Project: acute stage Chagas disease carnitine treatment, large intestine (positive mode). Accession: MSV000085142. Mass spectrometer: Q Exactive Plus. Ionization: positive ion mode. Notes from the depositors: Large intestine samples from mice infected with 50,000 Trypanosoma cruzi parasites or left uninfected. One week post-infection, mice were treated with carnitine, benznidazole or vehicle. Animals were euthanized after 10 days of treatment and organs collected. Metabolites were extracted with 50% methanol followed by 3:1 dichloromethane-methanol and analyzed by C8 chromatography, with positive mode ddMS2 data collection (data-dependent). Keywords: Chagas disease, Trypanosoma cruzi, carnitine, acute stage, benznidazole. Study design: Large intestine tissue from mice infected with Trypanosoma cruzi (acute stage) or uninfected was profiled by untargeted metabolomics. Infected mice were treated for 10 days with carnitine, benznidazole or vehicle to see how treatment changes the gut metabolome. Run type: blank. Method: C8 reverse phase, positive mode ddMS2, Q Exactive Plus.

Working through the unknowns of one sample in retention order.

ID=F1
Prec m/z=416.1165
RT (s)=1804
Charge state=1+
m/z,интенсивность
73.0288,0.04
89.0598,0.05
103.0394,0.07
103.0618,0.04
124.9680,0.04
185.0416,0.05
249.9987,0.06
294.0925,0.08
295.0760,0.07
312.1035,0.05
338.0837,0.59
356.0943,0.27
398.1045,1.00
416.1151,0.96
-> C15H23NNaO11+; most likely C15H23NO11 as [M+Na]+. No structure assigned.

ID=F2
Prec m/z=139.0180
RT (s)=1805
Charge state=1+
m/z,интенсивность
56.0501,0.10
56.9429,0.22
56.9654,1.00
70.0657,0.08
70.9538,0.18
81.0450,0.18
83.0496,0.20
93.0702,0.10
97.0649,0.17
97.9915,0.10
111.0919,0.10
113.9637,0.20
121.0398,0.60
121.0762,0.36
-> No confident match or formula.

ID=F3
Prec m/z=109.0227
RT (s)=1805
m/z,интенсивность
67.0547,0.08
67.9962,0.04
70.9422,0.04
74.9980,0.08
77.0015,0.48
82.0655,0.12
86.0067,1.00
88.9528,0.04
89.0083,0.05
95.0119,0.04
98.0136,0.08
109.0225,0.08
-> Not annotated.

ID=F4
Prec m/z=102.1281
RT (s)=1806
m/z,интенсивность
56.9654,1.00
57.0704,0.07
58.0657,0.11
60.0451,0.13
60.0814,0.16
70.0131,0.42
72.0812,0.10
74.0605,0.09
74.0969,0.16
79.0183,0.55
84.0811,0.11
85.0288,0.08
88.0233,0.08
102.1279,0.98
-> Neutral losses: C2H4 to 74.0969, C3H6 to 60.0814. Fragments with one fitting formula: 74.0969 C4H12N+, 72.0812 C4H10N+, 57.0704 C4H9+.

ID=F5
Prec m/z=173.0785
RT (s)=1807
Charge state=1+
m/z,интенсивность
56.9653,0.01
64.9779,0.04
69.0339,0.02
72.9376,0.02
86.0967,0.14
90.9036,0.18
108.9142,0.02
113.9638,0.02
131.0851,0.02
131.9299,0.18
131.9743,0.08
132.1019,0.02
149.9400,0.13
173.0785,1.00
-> No annotation.

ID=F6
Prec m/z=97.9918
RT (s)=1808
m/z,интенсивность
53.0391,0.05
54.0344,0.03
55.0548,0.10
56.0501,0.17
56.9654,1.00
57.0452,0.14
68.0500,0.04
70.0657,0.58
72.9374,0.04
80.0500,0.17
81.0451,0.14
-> No confident match or formula.

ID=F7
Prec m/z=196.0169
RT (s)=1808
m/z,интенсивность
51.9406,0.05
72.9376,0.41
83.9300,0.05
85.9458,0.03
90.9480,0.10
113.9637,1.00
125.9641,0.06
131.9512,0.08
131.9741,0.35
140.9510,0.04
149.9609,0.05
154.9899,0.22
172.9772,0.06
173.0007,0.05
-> Reads as inorganic or metal-containing ion. (p = 0.80)

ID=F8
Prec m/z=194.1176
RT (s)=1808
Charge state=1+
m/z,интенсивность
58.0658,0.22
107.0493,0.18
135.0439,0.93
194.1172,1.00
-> Neutral losses: C3H9N to 135.0439. Assigned ions: 135.0439 C8H7O2+, 58.0658 C3H8N+. [M]+ of C11H16NO2; best candidate, uncertain: (4-carboxyphenyl)methyl-trimethylazanium, C[N+](C)(C)Cc1ccc(C(=O)O)cc1. (p = 0.58).
Ranked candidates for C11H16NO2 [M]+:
- 0.58 (4-carboxyphenyl)methyl-trimethylazanium, C[N+](C)(C)Cc1ccc(C(=O)O)cc1
- 0.06 (3-carboxyphenyl)methyl-trimethylazanium, C[N+](C)(C)Cc1cccc(C(=O)O)c1
- 0.36 not listed

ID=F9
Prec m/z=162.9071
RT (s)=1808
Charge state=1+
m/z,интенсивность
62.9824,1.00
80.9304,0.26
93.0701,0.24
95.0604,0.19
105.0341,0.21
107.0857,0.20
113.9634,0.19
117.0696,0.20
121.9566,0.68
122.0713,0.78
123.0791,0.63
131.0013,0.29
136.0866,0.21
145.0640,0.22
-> No annotation.

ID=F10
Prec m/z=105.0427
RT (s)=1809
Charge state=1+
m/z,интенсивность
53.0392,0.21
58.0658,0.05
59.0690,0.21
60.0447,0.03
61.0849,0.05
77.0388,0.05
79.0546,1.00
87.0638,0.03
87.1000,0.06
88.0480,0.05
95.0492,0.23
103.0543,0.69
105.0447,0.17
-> Unassigned.

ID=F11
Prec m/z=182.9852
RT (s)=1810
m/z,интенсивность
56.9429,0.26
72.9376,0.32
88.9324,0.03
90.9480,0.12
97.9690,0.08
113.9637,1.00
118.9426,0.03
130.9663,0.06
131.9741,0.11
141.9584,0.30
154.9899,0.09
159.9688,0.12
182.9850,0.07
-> Reads as inorganic or metal-containing ion. (p = 0.80)

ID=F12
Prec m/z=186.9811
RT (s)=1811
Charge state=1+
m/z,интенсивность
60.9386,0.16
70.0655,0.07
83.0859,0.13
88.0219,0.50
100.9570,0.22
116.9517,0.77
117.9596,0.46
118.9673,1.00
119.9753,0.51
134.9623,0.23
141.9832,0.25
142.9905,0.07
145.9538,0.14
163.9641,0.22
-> Reads as inorganic or metal-containing ion. (p = 0.80)

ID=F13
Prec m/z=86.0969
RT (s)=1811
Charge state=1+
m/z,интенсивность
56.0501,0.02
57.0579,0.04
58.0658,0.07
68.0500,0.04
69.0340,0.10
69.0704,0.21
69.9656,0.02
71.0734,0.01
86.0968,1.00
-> Neutral losses: NH3 to 69.0704, C2H4 to 58.0658. Fragments with one fitting formula: 69.0704 C5H9+.

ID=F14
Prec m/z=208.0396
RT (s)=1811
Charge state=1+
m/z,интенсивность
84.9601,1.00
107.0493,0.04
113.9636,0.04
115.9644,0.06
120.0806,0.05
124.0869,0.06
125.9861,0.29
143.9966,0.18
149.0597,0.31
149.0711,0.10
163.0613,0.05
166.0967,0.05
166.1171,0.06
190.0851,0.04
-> Reads as inorganic or metal-containing ion. (p = 0.80)

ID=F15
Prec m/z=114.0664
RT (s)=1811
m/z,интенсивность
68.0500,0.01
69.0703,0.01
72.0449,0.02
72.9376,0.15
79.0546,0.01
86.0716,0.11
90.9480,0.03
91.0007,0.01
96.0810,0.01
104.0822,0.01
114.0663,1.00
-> Neutral losses: CO to 86.0716. Peaks explained: 86.0716 C3H8N3+, 72.0449 C3H6NO+. Tentative composition C4H8N3O+.

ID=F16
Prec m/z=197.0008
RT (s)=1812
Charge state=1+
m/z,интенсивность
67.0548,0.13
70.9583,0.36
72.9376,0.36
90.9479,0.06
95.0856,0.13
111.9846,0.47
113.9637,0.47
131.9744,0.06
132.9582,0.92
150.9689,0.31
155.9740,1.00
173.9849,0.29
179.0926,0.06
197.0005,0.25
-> Reads as inorganic or metal-containing ion. (p = 0.80)

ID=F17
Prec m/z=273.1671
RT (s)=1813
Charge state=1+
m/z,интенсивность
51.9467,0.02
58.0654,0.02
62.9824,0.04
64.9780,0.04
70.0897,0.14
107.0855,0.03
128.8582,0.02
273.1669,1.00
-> Fragments with one fitting formula: 107.0855 C8H11+, 58.0654 C3H8N+.

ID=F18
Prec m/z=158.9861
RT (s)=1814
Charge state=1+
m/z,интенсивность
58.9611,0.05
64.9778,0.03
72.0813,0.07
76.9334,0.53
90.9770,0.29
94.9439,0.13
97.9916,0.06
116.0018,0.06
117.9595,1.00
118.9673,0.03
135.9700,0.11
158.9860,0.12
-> Reads as inorganic or metal-containing ion. A better scan would help confirm this. (p = 0.78)

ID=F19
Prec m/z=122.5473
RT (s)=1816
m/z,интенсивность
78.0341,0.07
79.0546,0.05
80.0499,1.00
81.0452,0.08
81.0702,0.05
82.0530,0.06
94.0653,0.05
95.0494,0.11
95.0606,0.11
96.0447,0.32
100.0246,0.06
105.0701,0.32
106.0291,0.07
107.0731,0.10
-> Unknown.

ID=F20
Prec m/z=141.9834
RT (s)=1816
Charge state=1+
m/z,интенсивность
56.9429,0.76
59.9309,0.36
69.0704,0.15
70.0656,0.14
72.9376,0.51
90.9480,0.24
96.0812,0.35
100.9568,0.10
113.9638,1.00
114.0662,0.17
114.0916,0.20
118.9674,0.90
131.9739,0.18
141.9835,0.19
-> Not annotated.

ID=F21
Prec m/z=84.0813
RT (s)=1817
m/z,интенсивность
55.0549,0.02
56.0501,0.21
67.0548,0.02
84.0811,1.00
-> Neutral losses: C2H4 to 56.0501. Fragments with one fitting formula: 67.0548 C5H7+.

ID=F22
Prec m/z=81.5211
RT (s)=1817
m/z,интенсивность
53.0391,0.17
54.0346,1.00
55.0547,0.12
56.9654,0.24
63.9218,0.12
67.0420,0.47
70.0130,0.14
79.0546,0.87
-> No confident match or formula.

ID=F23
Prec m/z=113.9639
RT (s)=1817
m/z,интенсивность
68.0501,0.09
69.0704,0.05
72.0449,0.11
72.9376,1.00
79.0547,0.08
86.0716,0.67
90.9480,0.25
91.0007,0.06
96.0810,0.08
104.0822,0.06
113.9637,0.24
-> Probably not a sample metabolite as such: iron adduct ion, FeC2H4NO+. (p = 0.97)

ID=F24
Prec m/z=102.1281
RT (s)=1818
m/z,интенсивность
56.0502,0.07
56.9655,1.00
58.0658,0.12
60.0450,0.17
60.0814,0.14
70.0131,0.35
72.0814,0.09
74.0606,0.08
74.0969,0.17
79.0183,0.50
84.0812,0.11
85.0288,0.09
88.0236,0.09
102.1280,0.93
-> Neutral losses: C2H4 to 74.0969, C3H6 to 60.0814. Fragments with one fitting formula: 74.0969 C4H12N+.

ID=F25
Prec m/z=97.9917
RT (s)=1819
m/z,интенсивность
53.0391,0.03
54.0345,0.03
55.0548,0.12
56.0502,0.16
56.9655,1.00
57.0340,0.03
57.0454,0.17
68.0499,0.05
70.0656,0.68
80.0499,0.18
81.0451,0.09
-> Unassigned.

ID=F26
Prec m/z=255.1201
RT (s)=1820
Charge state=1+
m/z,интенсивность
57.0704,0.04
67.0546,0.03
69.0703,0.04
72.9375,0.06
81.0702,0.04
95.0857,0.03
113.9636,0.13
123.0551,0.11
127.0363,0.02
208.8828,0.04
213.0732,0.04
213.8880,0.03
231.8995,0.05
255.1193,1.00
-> Neutral losses: C3H6 to 213.0732. Fragments with one fitting formula: 123.0551 C6H7N2O+, 81.0702 C6H9+, 57.0704 C4H9+.

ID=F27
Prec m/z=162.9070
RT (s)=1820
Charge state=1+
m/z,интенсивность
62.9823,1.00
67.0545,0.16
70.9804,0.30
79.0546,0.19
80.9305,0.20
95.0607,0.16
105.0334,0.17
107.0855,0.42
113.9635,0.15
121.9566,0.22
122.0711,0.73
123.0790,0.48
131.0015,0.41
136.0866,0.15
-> Unassigned.

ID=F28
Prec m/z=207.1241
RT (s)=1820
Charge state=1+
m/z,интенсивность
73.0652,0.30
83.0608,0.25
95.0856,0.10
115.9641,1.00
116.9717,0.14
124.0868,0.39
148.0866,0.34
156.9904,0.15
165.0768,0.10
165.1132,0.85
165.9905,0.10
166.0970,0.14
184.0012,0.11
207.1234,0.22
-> Neutral losses: C2H2O to 165.1132, C3H6 to 165.0768. The ion is C10H15N4O+. (p = 0.95)

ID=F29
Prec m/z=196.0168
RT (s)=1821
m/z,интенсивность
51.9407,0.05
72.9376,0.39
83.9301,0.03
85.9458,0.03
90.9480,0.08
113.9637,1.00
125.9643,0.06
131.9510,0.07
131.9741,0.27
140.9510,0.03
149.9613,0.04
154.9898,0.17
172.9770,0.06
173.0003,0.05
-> Reads as inorganic or metal-containing ion. (p = 0.80)
